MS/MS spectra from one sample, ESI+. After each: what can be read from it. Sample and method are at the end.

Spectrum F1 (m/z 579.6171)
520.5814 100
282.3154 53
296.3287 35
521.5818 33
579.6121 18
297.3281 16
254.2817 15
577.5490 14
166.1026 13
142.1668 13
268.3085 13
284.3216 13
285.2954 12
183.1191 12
Ranked ion formulas (unconfirmed): C38H79N2O+ (score 0.18, explains 36%). Retention 12.2 min.

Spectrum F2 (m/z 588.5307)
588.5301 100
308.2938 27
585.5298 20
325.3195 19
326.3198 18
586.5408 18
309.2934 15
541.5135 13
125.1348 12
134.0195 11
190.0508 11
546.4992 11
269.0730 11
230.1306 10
Best ion formula, uncertain: C36H71NNaO3+. This ion alone may not settle the call. Retention 12.2 min.

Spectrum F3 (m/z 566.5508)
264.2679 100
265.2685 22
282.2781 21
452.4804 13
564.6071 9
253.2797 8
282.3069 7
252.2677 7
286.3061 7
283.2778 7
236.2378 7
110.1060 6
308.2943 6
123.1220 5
Tentatively the lipid Cer 36:1;O2 (C36H71NO3, [M+H]+). Retention 12.3 min.
Peak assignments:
  236.2378 C16H30N+
  252.2677 C17H34N+
  264.2679 C18H34N+
  282.2781 C18H36NO+
  308.2943 C20H38NO+
  452.4804 C30H62NO+ (loss of C6H10O2)

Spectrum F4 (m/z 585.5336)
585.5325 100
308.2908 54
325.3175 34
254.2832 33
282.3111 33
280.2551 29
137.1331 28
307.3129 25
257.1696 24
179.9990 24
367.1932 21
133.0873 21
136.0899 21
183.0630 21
Best ion formula, uncertain: C38H69N2O2+. This scan alone may not settle the call. Much of the strong signal is not assigned to this ion. Retention 12.3 min.

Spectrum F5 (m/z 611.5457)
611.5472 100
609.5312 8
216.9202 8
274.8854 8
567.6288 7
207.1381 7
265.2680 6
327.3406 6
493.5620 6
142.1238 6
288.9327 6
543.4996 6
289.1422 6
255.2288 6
Best ion formula, uncertain: C38H72N2NaO2+. This ion alone may not settle the call. Retention 12.3 min.

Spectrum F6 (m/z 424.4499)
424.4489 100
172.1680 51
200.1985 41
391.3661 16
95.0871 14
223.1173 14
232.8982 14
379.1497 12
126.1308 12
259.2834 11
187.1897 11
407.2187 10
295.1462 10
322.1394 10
Best ion formula, uncertain: C28H58NO+. This scan alone may not settle the call. Much of the strong signal is not assigned to this ion. Retention 12.6 min.

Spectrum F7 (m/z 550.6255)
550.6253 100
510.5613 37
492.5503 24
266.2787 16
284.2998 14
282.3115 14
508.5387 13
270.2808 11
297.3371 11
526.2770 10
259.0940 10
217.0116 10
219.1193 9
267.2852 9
Best ion formula, uncertain: C38H80N+. Retention 12.7 min.

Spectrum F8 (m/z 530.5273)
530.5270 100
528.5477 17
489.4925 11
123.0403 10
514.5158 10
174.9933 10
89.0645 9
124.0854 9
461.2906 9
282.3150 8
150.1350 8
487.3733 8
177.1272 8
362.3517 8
Best ion formula, uncertain: C36H68NO+. This scan alone may not settle the call. Retention 13.0 min.

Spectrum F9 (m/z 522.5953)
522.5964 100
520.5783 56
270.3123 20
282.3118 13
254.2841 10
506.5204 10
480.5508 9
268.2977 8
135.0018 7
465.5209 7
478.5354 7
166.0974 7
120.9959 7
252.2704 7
Best ion formula, uncertain: C36H76N+. Retention 13.0 min.

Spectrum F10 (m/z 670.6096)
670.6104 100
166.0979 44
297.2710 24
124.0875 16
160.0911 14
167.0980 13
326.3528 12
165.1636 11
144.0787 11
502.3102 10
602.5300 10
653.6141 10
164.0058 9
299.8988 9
Best ion formula, uncertain: C42H81NNaO3+. This ion alone may not settle the call. Retention 13.1 min.

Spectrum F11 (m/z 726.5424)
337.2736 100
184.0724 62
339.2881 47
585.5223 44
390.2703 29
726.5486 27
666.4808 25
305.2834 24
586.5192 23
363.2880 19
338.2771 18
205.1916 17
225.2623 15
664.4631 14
Best ion formula, uncertain: C41H77NO7P+. Likely class: Glycerophospholipids. Retention 13.3 min.
Peak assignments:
  305.2834 C21H37O+
  337.2736 C21H37O3+
  339.2881 C21H39O3+
  363.2880 C23H39O3+
  585.5223 C39H69O3+ (loss of C2H8NO4P)
  586.5192 C38H68NO3+ (loss of C3H9O4P)
  664.4631 C38H67NO6P+ (loss of C3H10O)
  666.4808 C38H69NO6P+ (loss of C3H8O)
  726.5486 precursor

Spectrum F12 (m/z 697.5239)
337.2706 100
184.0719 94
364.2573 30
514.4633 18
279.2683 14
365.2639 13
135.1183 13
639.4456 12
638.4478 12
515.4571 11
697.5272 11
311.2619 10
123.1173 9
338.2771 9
Tentatively the lipid SM 34:4;O2 (C39H73N2O6P, [M+H]+). Retention 13.3 min.
Peak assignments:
  123.1173 C9H15+
  279.2683 C19H35O+
  364.2573 C18H39NO4P+
  638.4478 C36H65NO6P+ (loss of C3H9N)
  639.4456 C35H64N2O6P+ (loss of C4H10)
  697.5272 precursor

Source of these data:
Organism or sample type: Homo sapiens
MS platform: maXis
Sample metadata: material: cystic fibrosis sputum; treatment: uncultured sputum; clinical group: cystic fibrosis
Study: WinCF pH Experiment Dec 2015
